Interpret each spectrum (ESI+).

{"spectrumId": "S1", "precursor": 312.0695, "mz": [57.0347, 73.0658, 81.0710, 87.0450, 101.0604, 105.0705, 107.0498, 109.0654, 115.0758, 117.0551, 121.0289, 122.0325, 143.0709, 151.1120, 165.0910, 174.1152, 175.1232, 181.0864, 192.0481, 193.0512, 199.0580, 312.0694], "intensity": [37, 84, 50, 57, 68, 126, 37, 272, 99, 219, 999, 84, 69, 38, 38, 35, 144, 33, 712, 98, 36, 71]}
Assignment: By mass alone: 117.0551 C5H9O3+, 105.0705 C8H9+, 101.0604 C5H9O2+, 87.0450 C4H7O2+, 81.0710 C6H9+, 73.0658 C4H9O+. Ranked ion formulas (unconfirmed): C11H15NNaO8+ 0.29. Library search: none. tR 424 s.

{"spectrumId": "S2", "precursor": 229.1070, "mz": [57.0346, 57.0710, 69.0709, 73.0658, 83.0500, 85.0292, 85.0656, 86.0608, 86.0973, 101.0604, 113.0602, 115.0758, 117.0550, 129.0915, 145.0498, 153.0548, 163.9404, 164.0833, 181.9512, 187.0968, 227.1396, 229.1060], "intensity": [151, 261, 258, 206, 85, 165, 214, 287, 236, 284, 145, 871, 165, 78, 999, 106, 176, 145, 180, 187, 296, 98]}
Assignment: Precursor loses C2H2O to 187.0968. By mass alone: 117.0550 C5H9O3+, 101.0604 C5H9O2+, 86.0973 C5H12N+, 86.0608 C4H8NO+, 85.0656 C5H9O+, 85.0292 C4H5O2+, 83.0500 C5H7O+, 73.0658 C4H9O+, 69.0709 C5H9+, 57.0710 C4H9+, 57.0346 C3H5O+. Formula: undetermined. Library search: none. tR 443 s.

{"spectrumId": "S3", "precursor": 433.1863, "mz": [73.0659, 89.0607, 100.1128, 101.0605, 105.0706, 107.0497, 115.0757, 117.0552, 129.0555, 133.0863, 143.0707, 155.0337, 157.1014, 159.1171, 185.0965, 187.1122, 197.0451, 211.1122, 213.1279, 241.1223, 242.1257, 265.1224], "intensity": [231, 213, 386, 223, 140, 118, 447, 165, 131, 117, 319, 185, 353, 298, 222, 304, 583, 121, 315, 999, 260, 205], "assignment": ["C4H9O+", "C4H9O2+", "", "C5H9O2+", "C8H9+", "C7H7O+", "C6H11O2+", "C5H9O3+", "C6H9O3+", "C6H13O3+", "", "C7H7O4+", "C12H13+", "C12H15+", "C13H13O+", "C13H15O+", "C9H9O5+", "C15H15O+", "C15H17O+", "C16H17O2+", "", "C18H17O2+"]}
Assignment: Best ion formula, uncertain: C23H29O8+. tR 427 s.

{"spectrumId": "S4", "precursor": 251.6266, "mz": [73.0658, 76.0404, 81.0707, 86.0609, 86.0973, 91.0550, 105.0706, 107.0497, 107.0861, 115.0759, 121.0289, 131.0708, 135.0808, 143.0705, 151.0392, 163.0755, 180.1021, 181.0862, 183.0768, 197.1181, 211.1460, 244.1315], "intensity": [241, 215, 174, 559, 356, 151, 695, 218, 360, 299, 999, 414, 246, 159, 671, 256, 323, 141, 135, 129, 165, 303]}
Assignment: Formula: undetermined. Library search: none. tR 436 s.

{"spectrumId": "S5", "precursor": 239.2009, "mz": [71.0502, 81.0708, 83.0862, 95.0863, 99.0812, 107.0861, 109.1017, 119.0860, 121.1017, 123.1173, 127.1124, 133.1016, 135.1173, 136.1206, 147.1170, 149.1327, 161.1326, 163.1483, 193.0023, 203.1799, 204.1832, 221.1902], "intensity": [67, 67, 60, 164, 128, 96, 128, 191, 71, 310, 67, 241, 999, 128, 94, 64, 263, 86, 67, 579, 110, 133], "assignment": ["C4H7O+", "C6H9+", "C6H11+", "C7H11+", "C6H11O+", "C8H11+", "C8H13+", "C9H11+", "C9H13+", "C9H15+", "C8H15O+", "", "C10H15+", "", "", "C11H17+", "C12H17+", "C12H19+", "", "C15H23+", "", "C15H25O+"]}
Assignment: Ion C15H27O2+, likely [M+H]+ of C15H26O2; structure open. tR 426 s.
Ranked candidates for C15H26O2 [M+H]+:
- Bisabolol oxide A, CC1=CCC(C2(C)CCC(O)C(C)(C)O2)CC1, p=0.22
- Bisabolol oxide B, CC1=CCC(C2(C)CCC(C(C)(C)O)O2)CC1, p=0.07
- Armillariol A, CC1=CCC(C(C)=CCC(O)C(C)(C)O)CC1, p=0.05
- something else, p=0.66

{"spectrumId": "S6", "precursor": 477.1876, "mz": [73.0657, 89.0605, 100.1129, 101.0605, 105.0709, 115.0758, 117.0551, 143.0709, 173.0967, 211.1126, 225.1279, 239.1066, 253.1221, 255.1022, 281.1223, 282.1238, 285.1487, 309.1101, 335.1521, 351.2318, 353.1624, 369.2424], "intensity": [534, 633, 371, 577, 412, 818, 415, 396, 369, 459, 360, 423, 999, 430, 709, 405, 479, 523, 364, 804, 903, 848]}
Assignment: By mass alone: 117.0551 C5H9O3+, 105.0709 C8H9+, 101.0605 C5H9O2+, 100.1129 C6H14N+, 89.0605 C4H9O2+, 73.0657 C4H9O+. Formula: undetermined. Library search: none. tR 431 s.

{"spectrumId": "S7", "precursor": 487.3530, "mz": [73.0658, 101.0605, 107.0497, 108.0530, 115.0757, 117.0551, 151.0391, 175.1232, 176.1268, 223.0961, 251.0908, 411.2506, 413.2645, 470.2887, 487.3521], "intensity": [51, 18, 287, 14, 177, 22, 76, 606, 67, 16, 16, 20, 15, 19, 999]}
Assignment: By mass alone: 73.0658 C4H9O+. Ranked ion formulas (unconfirmed): C29H47N2O4+ 0.29. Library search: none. tR 442 s.

{"spectrumId": "S8", "precursor": 376.1967, "mz": [73.0658, 101.0238, 101.0605, 105.0705, 109.1018, 111.0446, 115.0758, 117.0550, 127.0395, 129.0551, 137.0965, 143.0707, 144.0742, 145.0497, 165.0912, 171.0654, 199.0969, 200.1003, 201.0760, 201.1142, 235.0963, 271.1175], "intensity": [310, 31, 190, 50, 44, 144, 167, 56, 282, 198, 69, 999, 48, 41, 47, 101, 749, 90, 125, 27, 33, 28], "assignment": ["C4H9O+", "", "C5H9O2+", "C8H9+", "C8H13+", "C6H7O2+", "C6H11O2+", "C5H9O3+", "C6H7O3+", "C6H9O3+", "C9H13O+", "", "", "C6H9O4+", "C10H13O2+", "C8H11O4+", "C10H15O4+", "", "C9H13O5+", "", "", ""]}
Assignment: Best ion formula, uncertain: C17H30NO8+. tR 442 s.

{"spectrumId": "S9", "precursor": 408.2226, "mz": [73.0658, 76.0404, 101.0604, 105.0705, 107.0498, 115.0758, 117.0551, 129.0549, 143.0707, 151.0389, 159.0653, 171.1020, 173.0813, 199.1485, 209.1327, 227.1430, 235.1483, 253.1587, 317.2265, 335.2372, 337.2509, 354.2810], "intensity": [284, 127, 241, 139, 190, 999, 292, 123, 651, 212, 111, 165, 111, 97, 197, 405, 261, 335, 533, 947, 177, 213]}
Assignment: By mass alone: 117.0551 C5H9O3+, 105.0705 C8H9+, 101.0604 C5H9O2+, 76.0404 C2H6NO2+, 73.0658 C4H9O+. Formula: undetermined. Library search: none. tR 440 s.

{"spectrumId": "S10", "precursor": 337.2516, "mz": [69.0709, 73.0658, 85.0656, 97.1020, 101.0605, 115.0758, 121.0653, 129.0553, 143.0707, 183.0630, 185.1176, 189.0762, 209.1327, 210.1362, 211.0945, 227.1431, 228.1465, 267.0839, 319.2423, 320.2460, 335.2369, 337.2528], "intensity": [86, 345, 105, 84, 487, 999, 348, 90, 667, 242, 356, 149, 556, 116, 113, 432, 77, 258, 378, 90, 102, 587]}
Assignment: Best ion formula, uncertain: C24H33O+. May be an in-source fragment. Much of the strong signal is not assigned to this ion. tR 434 s.

{"spectrumId": "S11", "precursor": 278.2121, "mz": [105.0705, 115.0757, 136.0760, 143.0705, 149.0237, 219.1746, 220.1779, 261.1850, 262.1884], "intensity": [52, 24, 32, 24, 20, 999, 170, 548, 116], "assignment": ["C8H9+", "", "", "", "", "C15H23O+", "", "C17H25O2+", ""]}
Assignment: Best ion formula, uncertain: C17H28NO2+. tR 425 s.

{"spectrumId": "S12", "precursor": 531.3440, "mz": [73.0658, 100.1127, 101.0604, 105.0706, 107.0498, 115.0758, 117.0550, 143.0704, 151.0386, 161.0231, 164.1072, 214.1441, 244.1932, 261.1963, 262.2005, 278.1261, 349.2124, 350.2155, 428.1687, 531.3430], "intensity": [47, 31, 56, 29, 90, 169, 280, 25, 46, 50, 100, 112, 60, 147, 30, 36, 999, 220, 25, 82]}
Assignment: By mass alone: 117.0550 C5H9O3+, 101.0604 C5H9O2+. Formula: undetermined. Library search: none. tR 429 s.

{"spectrumId": "S13", "precursor": 558.3398, "mz": [73.0657, 90.0921, 101.0607, 107.0499, 115.0757, 117.0552, 143.0707, 145.0498, 151.0390, 175.1235, 255.1011, 395.2540, 452.2776, 468.2719, 469.2769, 470.2877, 471.2920, 486.2864, 487.2864, 495.2091, 504.2651, 558.3411], "intensity": [23, 20, 57, 81, 96, 73, 41, 23, 17, 27, 21, 19, 16, 88, 82, 459, 121, 86, 22, 18, 18, 999], "assignment": ["C4H9O+", "C4H12NO+", "C5H9O2+", "C7H7O+", "C6H11O2+", "C5H9O3+", "", "C6H9O4+", "", "", "", "", "", "C26H39NNaO5+", "", "C26H41NNaO5+", "", "", "", "", "", "C30H49NNaO7+ (precursor)"]}
Assignment: Ion C30H49NNaO7+, likely [M+Na]+ of C30H49NO7; structure open. This ion alone may not settle the call. tR 434 s.

{"spectrumId": "S14", "precursor": 350.1799, "mz": [73.0658, 101.0240, 101.0604, 105.0705, 115.0758, 116.0791, 117.0550, 119.0343, 129.0915, 133.0862, 143.0706, 155.0702, 171.1018, 173.0811, 183.0660, 201.0759, 315.1444], "intensity": [232, 81, 78, 56, 999, 70, 66, 33, 26, 27, 219, 36, 26, 149, 25, 30, 32], "assignment": ["C4H9O+", "C4H5O3+", "C5H9O2+", "C8H9+", "C6H11O2+", "", "C5H9O3+", "", "", "", "", "", "", "C8H13O4+", "", "", ""]}
Assignment: Ion C15H28NO8+, likely [M+NH4]+ of C15H24O8; structure open. tR 438 s.

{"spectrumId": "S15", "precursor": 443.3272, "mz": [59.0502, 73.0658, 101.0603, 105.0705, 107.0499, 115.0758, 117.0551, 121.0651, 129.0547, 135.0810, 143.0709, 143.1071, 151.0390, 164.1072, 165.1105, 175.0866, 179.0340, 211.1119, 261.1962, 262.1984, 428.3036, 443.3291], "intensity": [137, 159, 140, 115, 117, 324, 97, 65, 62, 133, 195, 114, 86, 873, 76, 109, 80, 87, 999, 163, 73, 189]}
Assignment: Ranked ion formulas (unconfirmed): C27H43N2O3+ 0.51. The first would be C27H42N2O3 as [M+H]+. If C27H43N2O3+: fragment formulas: 261.1962 C16H25N2O+, 211.1119 C15H15O+, 175.0866 C10H11N2O+, 164.1072 C10H14NO+, 151.0390 C8H7O3+, 143.1071 C8H15O2+, 135.0810 C9H11O+, 129.0547 C6H9O3+, 121.0651 C8H9O+, 117.0551 C5H9O3+, 115.0758 C6H11O2+, 107.0499 C7H7O+, 105.0705 C8H9+, 101.0603 C5H9O2+, 73.0658 C4H9O+, 59.0502 C3H7O+. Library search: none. tR 433 s.

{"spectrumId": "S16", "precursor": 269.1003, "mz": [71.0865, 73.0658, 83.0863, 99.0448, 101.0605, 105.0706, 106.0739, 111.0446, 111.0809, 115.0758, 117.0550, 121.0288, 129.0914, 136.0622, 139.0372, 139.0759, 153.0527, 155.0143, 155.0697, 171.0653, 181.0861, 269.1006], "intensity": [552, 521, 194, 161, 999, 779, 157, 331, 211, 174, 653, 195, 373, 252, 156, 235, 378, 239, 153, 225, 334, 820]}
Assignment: By mass alone: 117.0550 C5H9O3+, 105.0706 C8H9+, 101.0605 C5H9O2+, 99.0448 C5H7O2+, 83.0863 C6H11+, 73.0658 C4H9O+, 71.0865 C5H11+. Formula: undetermined. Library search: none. tR 426 s.

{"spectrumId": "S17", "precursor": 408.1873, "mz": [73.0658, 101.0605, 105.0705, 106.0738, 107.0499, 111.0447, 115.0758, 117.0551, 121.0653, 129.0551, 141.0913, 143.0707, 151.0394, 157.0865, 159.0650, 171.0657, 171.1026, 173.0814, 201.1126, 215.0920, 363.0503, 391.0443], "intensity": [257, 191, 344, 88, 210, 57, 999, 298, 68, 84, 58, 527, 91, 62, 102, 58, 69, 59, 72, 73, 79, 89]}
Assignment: Ranked ion formulas (unconfirmed): C17H30NO10+ 0.58. The first would be C17H26O10 as [M+NH4]+. If C17H30NO10+: fragments: 215.0920 C10H15O5+, 201.1126 C10H17O4+, 173.0814 C8H13O4+, 171.1026 C9H15O3+, 171.0657 C8H11O4+, 159.0650 C7H11O4+, 157.0865 C8H13O3+, 151.0394 C8H7O3+, 141.0913 C8H13O2+, 129.0551 C6H9O3+, 121.0653 C8H9O+, 117.0551 C5H9O3+, 115.0758 C6H11O2+, 111.0447 C6H7O2+, 107.0499 C7H7O+, 105.0705 C8H9+, 101.0605 C5H9O2+, 73.0658 C4H9O+. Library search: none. tR 428 s.

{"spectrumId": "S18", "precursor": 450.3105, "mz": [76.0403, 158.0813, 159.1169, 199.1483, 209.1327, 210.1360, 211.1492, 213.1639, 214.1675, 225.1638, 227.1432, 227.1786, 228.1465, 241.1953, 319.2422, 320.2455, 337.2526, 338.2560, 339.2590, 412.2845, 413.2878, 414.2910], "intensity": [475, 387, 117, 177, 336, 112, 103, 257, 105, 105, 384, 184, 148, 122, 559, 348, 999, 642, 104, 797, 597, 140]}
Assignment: [M+H-H2O]+ of C26H43NO6; probably glycocholic acid, CC(CCC(=O)NCC(=O)O)C1CCC2C3C(O)CC4CC(O)CCC4(C)C3CC(O)C12C or a near isomer. What was isolated is the M+2 isotope of that ion. tR 437 s.

{"spectrumId": "S19", "precursor": 364.1961, "mz": [55.0552, 69.0710, 73.0658, 97.1021, 101.0605, 105.0705, 111.0445, 115.0394, 115.0758, 116.0790, 117.0550, 120.0811, 129.0552, 141.0917, 143.0706, 144.0742, 145.0500, 159.0654, 171.0652, 187.0602, 215.0913, 329.1596], "intensity": [32, 30, 170, 38, 164, 73, 51, 43, 999, 59, 122, 42, 55, 33, 825, 64, 39, 87, 41, 105, 31, 93], "assignment": ["", "", "C4H9O+", "", "C5H9O2+", "C8H9+", "C6H7O2+", "C5H7O3+", "C6H11O2+", "", "C5H9O3+", "", "C6H9O3+", "", "", "", "", "C7H11O4+", "C8H11O4+", "C8H11O5+", "", "C16H25O7+"]}
Assignment: Ion C16H30NO8+, likely [M+NH4]+ of C16H26O8; structure open. tR 440 s.

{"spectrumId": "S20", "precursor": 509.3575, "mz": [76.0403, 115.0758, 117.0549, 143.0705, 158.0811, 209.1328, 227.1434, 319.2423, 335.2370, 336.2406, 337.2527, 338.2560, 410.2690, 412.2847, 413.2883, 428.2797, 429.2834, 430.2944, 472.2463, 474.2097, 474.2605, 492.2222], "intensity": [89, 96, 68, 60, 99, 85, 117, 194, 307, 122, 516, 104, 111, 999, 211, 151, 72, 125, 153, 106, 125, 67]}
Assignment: By mass alone: 117.0549 C5H9O3+, 76.0403 C2H6NO2+. Formula: undetermined. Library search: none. tR 434 s.

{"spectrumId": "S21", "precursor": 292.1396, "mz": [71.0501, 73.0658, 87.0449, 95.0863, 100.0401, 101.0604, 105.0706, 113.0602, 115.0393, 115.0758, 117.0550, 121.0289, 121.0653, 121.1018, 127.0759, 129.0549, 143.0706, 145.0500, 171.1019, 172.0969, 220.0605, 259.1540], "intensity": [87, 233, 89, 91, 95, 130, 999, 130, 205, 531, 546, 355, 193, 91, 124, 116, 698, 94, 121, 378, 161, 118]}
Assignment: Ranked ion formulas (unconfirmed): C12H22NO7+ 0.69. If C12H22NO7+: peaks explained: 172.0969 C8H14NO3+, 171.1019 C9H15O3+, 145.0500 C6H9O4+, 129.0549 C6H9O3+, 127.0759 C7H11O2+, 121.1018 C9H13+, 121.0653 C8H9O+, 121.0289 C7H5O2+, 117.0550 C5H9O3+, 115.0758 C6H11O2+, 115.0393 C5H7O3+, 113.0602 C6H9O2+, 105.0706 C8H9+, 101.0604 C5H9O2+, 100.0401 C4H6NO2+, 95.0863 C7H11+, 87.0449 C4H7O2+, 73.0658 C4H9O+, 71.0501 C4H7O+. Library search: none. tR 427 s.

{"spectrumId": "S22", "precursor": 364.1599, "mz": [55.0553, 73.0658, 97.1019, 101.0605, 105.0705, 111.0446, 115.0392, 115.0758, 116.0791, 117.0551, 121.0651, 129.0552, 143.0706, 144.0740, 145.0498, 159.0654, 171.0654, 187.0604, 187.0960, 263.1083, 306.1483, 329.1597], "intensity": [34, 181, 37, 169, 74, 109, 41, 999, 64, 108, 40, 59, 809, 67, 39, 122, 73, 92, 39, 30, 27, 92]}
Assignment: Ranked ion formulas (unconfirmed): C15H26NO9+ 0.82. The first would be C15H22O9 as [M+NH4]+. If C15H26NO9+: assigned ions: 187.0604 C8H11O5+, 171.0654 C8H11O4+, 159.0654 C7H11O4+, 129.0552 C6H9O3+, 121.0651 C8H9O+, 117.0551 C5H9O3+, 115.0758 C6H11O2+, 115.0392 C5H7O3+, 111.0446 C6H7O2+, 105.0705 C8H9+, 101.0605 C5H9O2+, 73.0658 C4H9O+. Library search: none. tR 439 s.

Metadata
Organism or sample type: Fusarium fujikuroi
Instrument: Q Exactive
Study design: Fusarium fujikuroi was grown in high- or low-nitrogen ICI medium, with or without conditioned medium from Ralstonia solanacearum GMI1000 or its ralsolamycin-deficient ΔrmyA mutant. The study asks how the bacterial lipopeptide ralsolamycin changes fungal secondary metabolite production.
Medium: high-nitrogen ICI medium (60 mM NH4NO3)
Treatment: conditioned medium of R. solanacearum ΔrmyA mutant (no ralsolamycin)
Material: culture extract
Title: Fusarium
MassIVE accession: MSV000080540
